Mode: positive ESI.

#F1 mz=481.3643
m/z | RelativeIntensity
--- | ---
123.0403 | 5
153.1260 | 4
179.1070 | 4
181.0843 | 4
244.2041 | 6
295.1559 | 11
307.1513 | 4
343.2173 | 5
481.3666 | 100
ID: The ion is C30H50NaO3+. Another ion of the same compound would help confirm this. Retention time: 442 s.

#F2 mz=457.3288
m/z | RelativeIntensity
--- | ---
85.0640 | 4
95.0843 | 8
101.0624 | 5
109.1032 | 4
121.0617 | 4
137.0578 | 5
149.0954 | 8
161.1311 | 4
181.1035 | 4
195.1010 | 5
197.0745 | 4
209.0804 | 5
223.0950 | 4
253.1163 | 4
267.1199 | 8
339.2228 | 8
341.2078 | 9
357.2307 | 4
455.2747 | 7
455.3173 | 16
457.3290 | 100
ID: Ion formula probably C29H45O4+. A better scan would help confirm this. Retention time: 417 s.

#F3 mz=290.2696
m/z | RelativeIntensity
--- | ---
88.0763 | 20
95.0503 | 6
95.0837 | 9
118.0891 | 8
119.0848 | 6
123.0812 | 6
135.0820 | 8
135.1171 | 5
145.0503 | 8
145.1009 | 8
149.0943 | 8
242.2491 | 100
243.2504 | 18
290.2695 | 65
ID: C16H36NO3+; most likely C16H35NO3 as [M+H]+. No structure assigned. Retention time: 319 s.
Chance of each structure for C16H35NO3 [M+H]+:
- N,N-bis(2-hydroxyethyl)dodecan-1-amine oxide, CCCCCCCCCCCC[N+]([O-])(CCO)CCO 46%
- none of these 54%
Peak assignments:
- 290.2695 C16H36NO3+ (precursor)
- 242.2491 C15H32NO+
- 135.1171 C10H15+
- 123.0812 C8H11O+
- 119.0848 C9H11+
- 95.0503 C6H7O+
- 88.0763 C4H10NO+

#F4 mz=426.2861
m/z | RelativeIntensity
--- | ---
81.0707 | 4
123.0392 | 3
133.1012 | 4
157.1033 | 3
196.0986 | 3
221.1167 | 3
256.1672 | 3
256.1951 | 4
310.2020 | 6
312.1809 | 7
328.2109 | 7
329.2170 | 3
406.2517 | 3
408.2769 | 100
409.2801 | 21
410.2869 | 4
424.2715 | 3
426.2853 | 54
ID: C23H40NO6+; most likely C23H39NO6 as [M+H]+. No structure assigned. Retention time: 311 s.
Peak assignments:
- 426.2853 C23H40NO6+ (precursor)
- 408.2769 C23H38NO5+
- 328.2109 C17H30NO5+
- 312.1809 C16H26NO5+
- 310.2020 C17H28NO4+
- 133.1012 C10H13+
- 81.0707 C6H9+

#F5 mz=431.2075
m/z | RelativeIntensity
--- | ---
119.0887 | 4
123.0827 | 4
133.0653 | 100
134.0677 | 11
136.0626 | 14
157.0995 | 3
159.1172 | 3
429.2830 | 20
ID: Ion formula probably C24H31O7+. A better scan would help confirm this. Retention time: 330 s.
Peak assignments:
- 133.0653 C9H9O+

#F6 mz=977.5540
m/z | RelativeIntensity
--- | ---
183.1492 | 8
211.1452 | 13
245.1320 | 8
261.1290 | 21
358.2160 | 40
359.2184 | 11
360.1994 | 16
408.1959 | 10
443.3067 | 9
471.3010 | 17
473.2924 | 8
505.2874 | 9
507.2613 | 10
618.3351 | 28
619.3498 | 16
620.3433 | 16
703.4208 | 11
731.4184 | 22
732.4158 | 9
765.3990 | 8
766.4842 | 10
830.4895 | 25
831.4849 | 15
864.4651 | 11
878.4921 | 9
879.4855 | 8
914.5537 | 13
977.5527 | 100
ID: [M+H]+ of C51H76N8O9S; a weak lead is Cyclolinopeptide E, CCC(C)C1NC(=O)C(Cc2ccccc2)NC(=O)C(C(C)CC)NC(=O)C2CCCN2C(=O)C(Cc2ccccc2)NC(=O)C(C(C)C)NC(=O)C(C(C)CC)NC(=O)C(CC[S+](C)[O-])NC1=O or something close to it. Class: Carboxylic acids and derivatives. Retention time: 375 s.
Chance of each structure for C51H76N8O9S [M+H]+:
- CCC(C)C1N=C(O)C(Cc2ccccc2)N=C(O)C(CC(C)C)N=C(O)C2CCCN2C(=O)C(Cc2ccccc2)N=C(O)C(C(C)C)N=C(O)C(CC(C)C)N=C(O)C(CC[S+](C)[O-])N=C1O 30%
- Cyclolinopeptide E, CCC(C)C1NC(=O)C(Cc2ccccc2)NC(=O)C(C(C)CC)NC(=O)C2CCCN2C(=O)C(Cc2ccccc2)NC(=O)C(C(C)C)NC(=O)C(C(C)CC)NC(=O)C(CC[S+](C)[O-])NC1=O 10%
- none of these 60%
Peak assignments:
- 977.5527 C51H77N8O9S+ (precursor)
- 878.4921 C46H68N7O8S+
- 183.1492 C10H19N2O+

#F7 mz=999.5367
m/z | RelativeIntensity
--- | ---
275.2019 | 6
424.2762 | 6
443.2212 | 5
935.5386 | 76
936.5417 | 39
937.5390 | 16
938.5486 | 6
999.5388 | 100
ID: C51H76N8NaO9S+; most likely C51H76N8O9S as [M+Na]+. No structure assigned. Class: Carboxylic acids and derivatives. Retention time: 376 s.
Chance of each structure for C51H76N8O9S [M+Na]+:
- CCC(C)C1N=C(O)C(Cc2ccccc2)N=C(O)C(CC(C)C)N=C(O)C2CCCN2C(=O)C(Cc2ccccc2)N=C(O)C(C(C)C)N=C(O)C(CC(C)C)N=C(O)C(CC[S+](C)[O-])N=C1O 43%
- Cyclolinopeptide E, CCC(C)C1NC(=O)C(Cc2ccccc2)NC(=O)C(C(C)CC)NC(=O)C2CCCN2C(=O)C(Cc2ccccc2)NC(=O)C(C(C)C)NC(=O)C(C(C)CC)NC(=O)C(CC[S+](C)[O-])NC1=O 10%
- none of these 47%

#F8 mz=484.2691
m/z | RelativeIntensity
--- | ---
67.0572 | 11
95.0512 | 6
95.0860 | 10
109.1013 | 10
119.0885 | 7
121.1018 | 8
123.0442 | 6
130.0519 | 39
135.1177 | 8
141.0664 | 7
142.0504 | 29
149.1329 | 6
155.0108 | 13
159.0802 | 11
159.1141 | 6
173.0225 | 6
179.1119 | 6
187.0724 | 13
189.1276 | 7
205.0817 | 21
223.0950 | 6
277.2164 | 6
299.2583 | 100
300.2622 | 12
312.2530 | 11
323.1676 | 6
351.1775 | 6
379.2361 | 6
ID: A weak lead: LPS 15:0, C21H42NO9P, [M+H]+. Retention time: 361 s.
Peak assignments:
- 312.2530 C18H34NO3+
- 299.2583 C18H35O3+
- 277.2164 C18H29O2+
- 189.1276 C13H17O+
- 187.0724 C5H16O5P+
- 173.0225 C3H10O6P+
- 159.0802 C11H11O+
- 155.0108 C3H8O5P+
- 149.1329 C11H17+
- 142.0504 C6H8NO3+
- 135.1177 C10H15+
- 123.0442 C7H7O2+
- 121.1018 C9H13+
- 109.1013 C8H13+
- 95.0860 C7H11+

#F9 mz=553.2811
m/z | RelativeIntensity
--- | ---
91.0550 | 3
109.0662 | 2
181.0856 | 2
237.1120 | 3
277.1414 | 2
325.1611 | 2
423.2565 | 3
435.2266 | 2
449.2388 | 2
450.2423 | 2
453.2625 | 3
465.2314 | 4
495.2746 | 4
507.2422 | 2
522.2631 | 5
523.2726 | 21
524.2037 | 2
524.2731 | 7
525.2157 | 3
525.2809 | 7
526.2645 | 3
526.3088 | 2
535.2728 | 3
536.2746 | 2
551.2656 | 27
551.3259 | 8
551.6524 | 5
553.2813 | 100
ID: Ion formula probably C30H42NaO8+. A better scan would help confirm this. Retention time: 411 s.
Peak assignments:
- 553.2813 C30H42NaO8+ (precursor)
- 535.2728 C30H40NaO7+
- 525.2809 C29H42NaO7+
- 523.2726 C29H40NaO7+
- 465.2314 C28H33O6+
- 423.2565 C27H35O4+
- 325.1611 C15H26NaO6+
- 277.1414 C14H22NaO4+
- 181.0856 C10H13O3+
- 109.0662 C7H9O+
- 91.0550 C7H7+

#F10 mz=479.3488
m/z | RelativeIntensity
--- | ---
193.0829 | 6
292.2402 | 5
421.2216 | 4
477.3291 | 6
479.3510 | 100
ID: Ion formula probably C30H48NaO3+. Another ion of the same compound would help confirm this. Retention time: 454 s.
Peak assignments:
- 479.3510 C30H48NaO3+ (precursor)
- 193.0829 C9H14NaO3+

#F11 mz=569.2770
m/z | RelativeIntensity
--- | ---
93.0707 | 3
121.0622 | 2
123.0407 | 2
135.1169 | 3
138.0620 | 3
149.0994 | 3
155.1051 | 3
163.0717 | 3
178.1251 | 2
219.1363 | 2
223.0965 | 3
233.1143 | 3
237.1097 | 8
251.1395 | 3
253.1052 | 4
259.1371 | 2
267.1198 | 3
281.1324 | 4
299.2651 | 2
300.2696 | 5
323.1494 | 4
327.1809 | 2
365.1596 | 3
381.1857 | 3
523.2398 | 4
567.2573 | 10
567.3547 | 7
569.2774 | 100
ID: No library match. Formula: undetermined. Mass differences fit C2H6O to 523.2398. Small ions: 135.1169 C10H15+, 93.0707 C7H9+. Retention time: 353 s.

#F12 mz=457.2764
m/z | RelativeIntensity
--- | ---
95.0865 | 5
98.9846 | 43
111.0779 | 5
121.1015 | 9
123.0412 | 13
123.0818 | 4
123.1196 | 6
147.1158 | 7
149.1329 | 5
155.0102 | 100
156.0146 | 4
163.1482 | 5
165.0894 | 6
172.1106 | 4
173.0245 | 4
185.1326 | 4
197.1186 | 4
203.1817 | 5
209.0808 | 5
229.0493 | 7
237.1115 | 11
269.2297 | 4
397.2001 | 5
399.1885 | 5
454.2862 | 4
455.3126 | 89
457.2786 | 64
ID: [M+Na]+ of C22H42O8; best candidate, uncertain: Bis[2-(2-butoxyethoxy)ethyl] hexandioate, CCCCOCCOCCOC(=O)CCCCC(=O)OCCOCCOCCCC. Another ion of the same compound would help confirm this. Retention time: 394 s.
Peak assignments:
- 457.2786 C22H42NaO8+ (precursor)
- 203.1817 C15H23+
- 197.1186 C11H17O3+
- 185.1326 C14H17+
- 165.0894 C8H14NaO2+
- 163.1482 C12H19+
- 149.1329 C11H17+
- 123.0818 C8H11O+
- 123.0412 C5H8NaO2+
- 121.1015 C9H13+
- 111.0779 C5H12NaO+
- 95.0865 C7H11+

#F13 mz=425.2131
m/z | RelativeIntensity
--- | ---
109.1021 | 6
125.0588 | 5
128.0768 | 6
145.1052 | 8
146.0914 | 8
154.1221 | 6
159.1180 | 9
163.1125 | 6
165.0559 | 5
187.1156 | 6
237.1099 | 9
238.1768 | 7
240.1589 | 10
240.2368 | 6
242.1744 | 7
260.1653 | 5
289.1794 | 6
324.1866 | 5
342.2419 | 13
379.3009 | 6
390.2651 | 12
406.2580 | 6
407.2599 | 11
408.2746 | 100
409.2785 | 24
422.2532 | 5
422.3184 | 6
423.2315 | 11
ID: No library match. Formula: undetermined. Small ions: 159.1180 C12H15+, 109.1021 C8H13+. Retention time: 309 s.

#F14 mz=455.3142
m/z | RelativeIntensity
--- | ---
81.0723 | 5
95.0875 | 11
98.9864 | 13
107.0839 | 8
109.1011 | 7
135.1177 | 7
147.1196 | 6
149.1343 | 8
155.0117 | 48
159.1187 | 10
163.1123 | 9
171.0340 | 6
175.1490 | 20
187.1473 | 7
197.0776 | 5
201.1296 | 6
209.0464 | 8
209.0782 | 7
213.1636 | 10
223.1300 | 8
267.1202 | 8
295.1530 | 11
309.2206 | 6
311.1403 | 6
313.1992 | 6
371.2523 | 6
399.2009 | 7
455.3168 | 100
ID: The ion is C29H43O4+. A better scan would help confirm this. Retention time: 397 s.

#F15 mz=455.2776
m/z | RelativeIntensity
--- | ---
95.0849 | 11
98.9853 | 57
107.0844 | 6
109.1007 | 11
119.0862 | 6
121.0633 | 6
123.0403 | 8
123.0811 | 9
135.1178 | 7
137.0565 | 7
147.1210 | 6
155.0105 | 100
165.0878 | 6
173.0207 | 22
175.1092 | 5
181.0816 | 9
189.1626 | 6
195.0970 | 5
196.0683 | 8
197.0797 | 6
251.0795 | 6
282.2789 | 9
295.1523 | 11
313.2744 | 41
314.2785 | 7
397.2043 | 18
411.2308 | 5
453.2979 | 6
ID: Ion formula probably C21H44O8P+. Class: Glycerophospholipids. A better scan would help confirm this. Retention time: 388 s.
Peak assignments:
- 313.2744 C19H37O3+
- 173.0207 C3H10O6P+
- 155.0105 C3H8O5P+
- 135.1178 C10H15+
- 123.0811 C8H11O+
- 119.0862 C9H11+
- 109.1007 C8H13+
- 98.9853 H4O4P+
- 95.0849 C7H11+

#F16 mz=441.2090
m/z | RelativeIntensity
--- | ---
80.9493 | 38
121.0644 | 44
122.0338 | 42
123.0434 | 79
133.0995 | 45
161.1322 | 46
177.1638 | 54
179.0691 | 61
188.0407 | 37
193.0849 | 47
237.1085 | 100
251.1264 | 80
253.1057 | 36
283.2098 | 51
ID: C20H34NaO9+; most likely C20H34O9 as [M+Na]+. No structure assigned. A better scan would help confirm this. Retention time: 449 s.
Peak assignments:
- 253.1057 C11H18NaO5+
- 251.1264 C12H20NaO4+
- 193.0849 C9H14NaO3+
- 179.0691 C8H12NaO3+
- 177.1638 C13H21+
- 161.1322 C12H17+
- 123.0434 C7H7O2+
- 121.0644 C8H9O+

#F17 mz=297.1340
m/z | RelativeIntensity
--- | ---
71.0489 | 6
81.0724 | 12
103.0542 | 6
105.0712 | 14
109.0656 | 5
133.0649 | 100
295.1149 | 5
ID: C15H21O6+; most likely C15H20O6 as [M+H]+. No structure assigned. A better scan would help confirm this. Retention time: 329 s.
Peak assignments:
- 133.0649 C9H9O+
- 109.0656 C7H9O+
- 105.0712 C8H9+
- 103.0542 C8H7+
- 71.0489 C4H7O+

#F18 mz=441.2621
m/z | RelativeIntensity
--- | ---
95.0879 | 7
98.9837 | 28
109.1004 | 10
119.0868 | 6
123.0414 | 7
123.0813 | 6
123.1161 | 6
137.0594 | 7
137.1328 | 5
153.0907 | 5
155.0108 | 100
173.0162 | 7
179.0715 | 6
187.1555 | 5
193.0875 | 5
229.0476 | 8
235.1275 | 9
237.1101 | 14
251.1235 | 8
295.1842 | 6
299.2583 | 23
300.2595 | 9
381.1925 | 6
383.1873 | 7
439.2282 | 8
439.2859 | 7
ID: Ion formula probably C20H42O8P+. Retention time: 370 s.
Peak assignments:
- 383.1873 C16H32O8P+
- 299.2583 C18H35O3+
- 229.0476 C6H14O7P+
- 193.0875 C11H13O3+
- 179.0715 C10H11O3+
- 155.0108 C3H8O5P+
- 153.0907 C9H13O2+
- 137.1328 C10H17+
- 137.0594 C8H9O2+
- 123.1161 C9H15+
- 123.0813 C8H11O+
- 119.0868 C9H11+
- 109.1004 C8H13+
- 98.9837 H4O4P+

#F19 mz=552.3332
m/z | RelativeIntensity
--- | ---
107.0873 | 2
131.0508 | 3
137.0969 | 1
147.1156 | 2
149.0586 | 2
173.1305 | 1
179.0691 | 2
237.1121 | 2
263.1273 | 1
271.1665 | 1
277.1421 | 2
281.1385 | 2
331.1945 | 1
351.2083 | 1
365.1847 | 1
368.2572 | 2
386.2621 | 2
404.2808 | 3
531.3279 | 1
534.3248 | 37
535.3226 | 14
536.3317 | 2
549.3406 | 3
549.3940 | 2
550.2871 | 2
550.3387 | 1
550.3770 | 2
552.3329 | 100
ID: Ion formula probably C33H46NO6+. A better scan would help confirm this. Retention time: 310 s.
Peak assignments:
- 552.3329 C33H46NO6+ (precursor)
- 534.3248 C33H44NO5+
- 404.2808 C24H38NO4+
- 281.1385 C15H21O5+
- 277.1421 C16H21O4+
- 237.1121 C13H17O4+
- 131.0508 C9H7O+

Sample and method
Species: Ceratotherium simum simum
Acquired on: maXis
Preparation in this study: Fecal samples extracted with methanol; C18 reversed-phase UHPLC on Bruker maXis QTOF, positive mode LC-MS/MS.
Method: C18 UHPLC, Bruker maXis QTOF, positive mode
Material: feces
Extract: methanol
Dataset: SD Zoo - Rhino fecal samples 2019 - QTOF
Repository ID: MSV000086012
